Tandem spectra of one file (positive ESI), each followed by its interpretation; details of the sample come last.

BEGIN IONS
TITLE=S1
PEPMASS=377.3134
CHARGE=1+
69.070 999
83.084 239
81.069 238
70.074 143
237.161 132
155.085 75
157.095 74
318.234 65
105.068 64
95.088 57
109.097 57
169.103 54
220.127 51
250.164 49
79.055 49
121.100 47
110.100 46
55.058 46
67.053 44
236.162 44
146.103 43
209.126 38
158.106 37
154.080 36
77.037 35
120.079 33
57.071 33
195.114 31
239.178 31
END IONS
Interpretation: Candidate ion formulas, none certain: C23H41N2O2+ (60% of fragment height). By mass alone: 155.085 C12H11+, 83.084 C6H11+, 69.070 C5H9+. Retention 3.4 min.

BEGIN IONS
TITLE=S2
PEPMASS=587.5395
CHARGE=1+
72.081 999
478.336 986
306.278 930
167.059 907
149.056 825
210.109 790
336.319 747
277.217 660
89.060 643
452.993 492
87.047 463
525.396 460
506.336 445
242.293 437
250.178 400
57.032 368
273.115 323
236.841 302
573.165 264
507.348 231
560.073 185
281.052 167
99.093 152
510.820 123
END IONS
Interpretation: By mass alone: 89.060 C4H9O2+, 72.081 C4H10N+, 57.032 C3H5O+. Retention 3.4 min.

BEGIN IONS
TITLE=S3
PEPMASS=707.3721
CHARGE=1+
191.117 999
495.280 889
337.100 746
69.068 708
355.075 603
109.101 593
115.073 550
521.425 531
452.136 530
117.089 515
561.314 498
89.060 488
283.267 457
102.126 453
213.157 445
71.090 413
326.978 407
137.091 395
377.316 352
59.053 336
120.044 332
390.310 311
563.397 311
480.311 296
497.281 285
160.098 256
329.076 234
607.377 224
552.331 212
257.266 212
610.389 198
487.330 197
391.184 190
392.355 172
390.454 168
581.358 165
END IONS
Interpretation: Neutral losses: C6H10O4 to 561.314. By mass alone: 109.101 C8H13+, 102.126 C6H16N+, 89.060 C4H9O2+, 69.068 C5H9+. Retention 3.4 min.

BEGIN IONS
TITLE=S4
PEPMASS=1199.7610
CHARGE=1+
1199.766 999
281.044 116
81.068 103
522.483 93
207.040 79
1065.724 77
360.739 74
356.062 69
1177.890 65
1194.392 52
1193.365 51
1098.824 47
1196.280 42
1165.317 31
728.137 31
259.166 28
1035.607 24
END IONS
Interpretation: Likely Antioxidant 1010, CC(C)(C)c1cc(CCC(=O)OCC(COC(=O)CCc2cc(C(C)(C)C)c(O)c(C(C)(C)C)c2)(COC(=O)CCc2cc(C(C)(C)C)c(O)c(C(C)(C)C)c2)COC(=O)CCc2cc(C(C)(C)C)c(O)c(C(C)(C)C)c2)cc(C(C)(C)C)c1O (C73H108O12, [M+Na]+). Class: Carboxylic acids and derivatives. This scan alone may not settle the call. Estimated probability 0.86. Retention 3.4 min.
Annotated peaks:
- 1199.766 C73H108NaO12+ (precursor)
- 207.040 C12H8NaO2+
Ranked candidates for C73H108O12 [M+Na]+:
- 0.86 Antioxidant 1010, CC(C)(C)c1cc(CCC(=O)OCC(COC(=O)CCc2cc(C(C)(C)C)c(O)c(C(C)(C)C)c2)(COC(=O)CCc2cc(C(C)(C)C)c(O)c(C(C)(C)C)c2)COC(=O)CCc2cc(C(C)(C)C)c(O)c(C(C)(C)C)c2)cc(C(C)(C)C)c1O
- 0.14 something else

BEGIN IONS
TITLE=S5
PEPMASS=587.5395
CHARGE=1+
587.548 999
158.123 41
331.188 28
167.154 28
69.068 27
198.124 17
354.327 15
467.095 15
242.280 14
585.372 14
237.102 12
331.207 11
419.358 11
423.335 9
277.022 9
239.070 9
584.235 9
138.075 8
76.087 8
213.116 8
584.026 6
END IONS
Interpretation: By mass alone: 76.087 C2H10N3+, 69.068 C5H9+. Retention 3.4 min.

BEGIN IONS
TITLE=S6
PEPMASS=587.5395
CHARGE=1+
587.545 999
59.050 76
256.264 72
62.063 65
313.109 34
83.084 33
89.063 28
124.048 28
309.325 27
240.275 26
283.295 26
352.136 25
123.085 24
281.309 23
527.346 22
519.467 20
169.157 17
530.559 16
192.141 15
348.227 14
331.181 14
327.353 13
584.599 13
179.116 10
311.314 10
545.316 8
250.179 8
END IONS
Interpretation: By mass alone: 83.084 C6H11+, 59.050 C3H7O+. Retention 3.4 min.

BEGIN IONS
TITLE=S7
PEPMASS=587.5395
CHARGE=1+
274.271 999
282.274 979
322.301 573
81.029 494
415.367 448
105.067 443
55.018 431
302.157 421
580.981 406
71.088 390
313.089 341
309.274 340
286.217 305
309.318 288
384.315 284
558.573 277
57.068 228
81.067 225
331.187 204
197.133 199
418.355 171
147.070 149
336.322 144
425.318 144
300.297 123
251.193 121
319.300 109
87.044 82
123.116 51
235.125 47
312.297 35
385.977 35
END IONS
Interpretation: By mass alone: 87.044 C4H7O2+, 55.018 C3H3O+. Retention 3.5 min.

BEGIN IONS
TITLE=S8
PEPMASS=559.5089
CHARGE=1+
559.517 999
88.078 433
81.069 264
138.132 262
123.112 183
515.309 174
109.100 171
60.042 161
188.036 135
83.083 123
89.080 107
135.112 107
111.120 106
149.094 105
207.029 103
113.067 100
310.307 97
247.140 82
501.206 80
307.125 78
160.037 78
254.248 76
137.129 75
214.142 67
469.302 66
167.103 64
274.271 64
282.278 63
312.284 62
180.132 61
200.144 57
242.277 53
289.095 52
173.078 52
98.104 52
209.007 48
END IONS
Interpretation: Tentative composition C34H68N2NaO2+. This ion alone may not settle the call. Retention 3.5 min.

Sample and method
Source: Antarctic bacteria
Instrument: Agilent QTOF
Title: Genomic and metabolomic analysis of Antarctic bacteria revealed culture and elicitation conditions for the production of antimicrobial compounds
